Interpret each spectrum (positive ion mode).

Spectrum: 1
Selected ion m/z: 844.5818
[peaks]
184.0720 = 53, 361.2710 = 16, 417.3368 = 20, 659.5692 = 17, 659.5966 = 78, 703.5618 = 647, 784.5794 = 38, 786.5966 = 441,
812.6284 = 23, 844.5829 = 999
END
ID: Tentative composition C49H83NO8P+. Retention time: 7.1 min.

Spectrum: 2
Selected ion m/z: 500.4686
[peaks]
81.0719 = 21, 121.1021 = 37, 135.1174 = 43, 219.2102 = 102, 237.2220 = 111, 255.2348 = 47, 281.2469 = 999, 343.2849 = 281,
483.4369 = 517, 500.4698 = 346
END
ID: Tentative composition C30H62NO4+. Retention time: 7.0 min.

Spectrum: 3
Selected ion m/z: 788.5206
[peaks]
164.0082 = 33 C2H8NNaO4P+, 184.0729 = 257, 185.0764 = 84, 186.0773 = 86, 187.0817 = 22, 341.3051 = 25 C21H41O3+, 603.5332 = 327, 625.5222 = 47 C41H69O4+,
629.5405 = 26, 647.5020 = 428, 745.4758 = 173 C41H71NaO8P+ (C2H5N lost), 788.5165 = 999 C43H76NNaO8P+ (precursor)
END
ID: Tentative composition C43H76NNaO8P+. Retention time: 6.5 min.

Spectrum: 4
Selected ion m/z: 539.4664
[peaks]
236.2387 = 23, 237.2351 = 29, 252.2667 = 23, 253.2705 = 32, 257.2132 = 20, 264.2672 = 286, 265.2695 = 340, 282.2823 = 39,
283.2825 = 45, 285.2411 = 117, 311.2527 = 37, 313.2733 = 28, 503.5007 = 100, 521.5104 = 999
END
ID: Tentative composition C33H63O5+. Much of the strong signal is not assigned to this ion. Retention time: 6.9 min.

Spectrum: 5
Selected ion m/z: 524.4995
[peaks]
236.2368 = 35, 238.2549 = 67, 250.2525 = 617 C17H32N+, 264.2692 = 53 C18H34N+, 268.2634 = 92 C17H34NO+, 488.4833 = 97 C33H62NO+ (2 H2O lost), 506.4941 = 999 C33H64NO2+ (H2O lost), 524.5037 = 196 C33H66NO3+ (precursor)
END
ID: Tentatively the lipid Cer 33:1;O2 (C33H65NO3, [M+H]+). Retention time: 6.6 min.

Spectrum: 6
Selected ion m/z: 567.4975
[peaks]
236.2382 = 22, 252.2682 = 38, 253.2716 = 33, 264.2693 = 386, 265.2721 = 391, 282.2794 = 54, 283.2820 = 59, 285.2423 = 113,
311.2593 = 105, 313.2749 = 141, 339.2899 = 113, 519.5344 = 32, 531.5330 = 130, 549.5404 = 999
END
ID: Ion formula C35H67O5+; adduct and structure open. Much of the strong signal is not assigned to this ion. Retention time: 7.4 min.

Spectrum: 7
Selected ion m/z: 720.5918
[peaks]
184.0728 = 189 C5H15NO4P+, 577.5185 = 87 C37H69O4+, 578.5172 = 146, 579.5251 = 999, 605.5515 = 22
END
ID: Likely formula C40H82NO7P ([M+H]+, ion C40H83NO7P+). A better scan would help confirm this. Retention time: 6.9 min.

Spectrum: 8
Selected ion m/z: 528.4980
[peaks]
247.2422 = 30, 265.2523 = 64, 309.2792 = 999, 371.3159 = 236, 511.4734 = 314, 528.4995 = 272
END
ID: Likely formula C32H62O4 ([M+NH4]+, ion C32H66NO4+). Much of the strong signal is not assigned to this ion. Retention time: 7.5 min.

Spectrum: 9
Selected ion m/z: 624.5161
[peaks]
219.2172 = 36, 237.2242 = 39, 299.2575 = 85 C18H35O3+, 300.2633 = 125, 301.2655 = 61, 311.2617 = 43, 312.2659 = 36, 313.2670 = 36,
324.2650 = 24, 325.2426 = 70, 325.2725 = 34, 326.2766 = 66, 327.2562 = 60, 327.2841 = 52, 337.2728 = 31, 338.2783 = 46,
339.2884 = 43 C21H39O3+, 340.2937 = 48, 352.3077 = 26, 353.2706 = 999 C21H37O4+, 361.3138 = 35, 379.2940 = 25, 381.3027 = 127, 547.4722 = 227 C35H63O4+ (C2H7NO2 lost),
551.3280 = 45, 589.5097 = 495 C37H67NO4+•, 607.3849 = 79, 607.5222 = 121
END
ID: Tentative composition C37H70NO6+. A better scan would help confirm this. Retention time: 7.5 min.

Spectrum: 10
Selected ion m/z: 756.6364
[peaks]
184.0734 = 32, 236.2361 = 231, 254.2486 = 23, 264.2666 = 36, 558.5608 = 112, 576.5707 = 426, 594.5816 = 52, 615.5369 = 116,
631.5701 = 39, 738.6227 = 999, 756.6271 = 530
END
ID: Losses from the precursor: H2O to 738.6227, C6H12O6 to 576.5707. Retention time: 7.4 min.

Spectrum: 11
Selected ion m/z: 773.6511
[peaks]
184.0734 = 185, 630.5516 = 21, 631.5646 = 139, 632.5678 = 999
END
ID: Tentative composition C44H90N2O6P+. A better scan would help confirm this. Retention time: 7.4 min.

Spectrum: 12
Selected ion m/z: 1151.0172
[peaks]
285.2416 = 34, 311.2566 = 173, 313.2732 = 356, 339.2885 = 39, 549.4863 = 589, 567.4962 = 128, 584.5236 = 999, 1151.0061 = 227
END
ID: Ion formula C70H136NO10+; adduct and structure open. Another ion of the same compound would help confirm this. Much of the strong signal is not assigned to this ion. Retention time: 7.5 min.

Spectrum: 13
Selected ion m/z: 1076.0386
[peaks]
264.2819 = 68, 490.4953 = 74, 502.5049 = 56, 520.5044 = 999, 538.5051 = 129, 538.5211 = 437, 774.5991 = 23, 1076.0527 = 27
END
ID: Ion formula C68H135N2O6+; adduct and structure open. Much of the strong signal is not assigned to this ion. Retention time: 6.9 min.

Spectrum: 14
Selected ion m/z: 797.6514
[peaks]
184.0730 = 325 C5H15NO4P+, 366.3085 = 26, 367.3158 = 31, 368.3210 = 32, 628.5368 = 23, 654.5512 = 223, 655.5555 = 211, 656.5594 = 999
END
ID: Probably SM 41:3;O2, C46H89N2O6P, as [M+H]+. Retention time: 7.0 min.

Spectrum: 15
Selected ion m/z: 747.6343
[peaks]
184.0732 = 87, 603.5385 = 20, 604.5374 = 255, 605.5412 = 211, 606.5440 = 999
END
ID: Ranked ion formulas (unconfirmed): C42H88N2O6P+ (100% of fragment height). Retention time: 6.9 min.

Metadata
Organism: Homo sapiens
Sample: strain: HuH-7_Lok; genotype: vector control; dose: 200 µM oleate for 24 h; medium: delipidated serum DMEM; treatment: BSA-oleate; material: HuH-7_Lok liver cell line cells
Dataset: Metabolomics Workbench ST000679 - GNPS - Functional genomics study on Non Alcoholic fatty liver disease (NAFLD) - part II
Keywords: Metabolomics Workbench, ST000679, MS analysis
Repository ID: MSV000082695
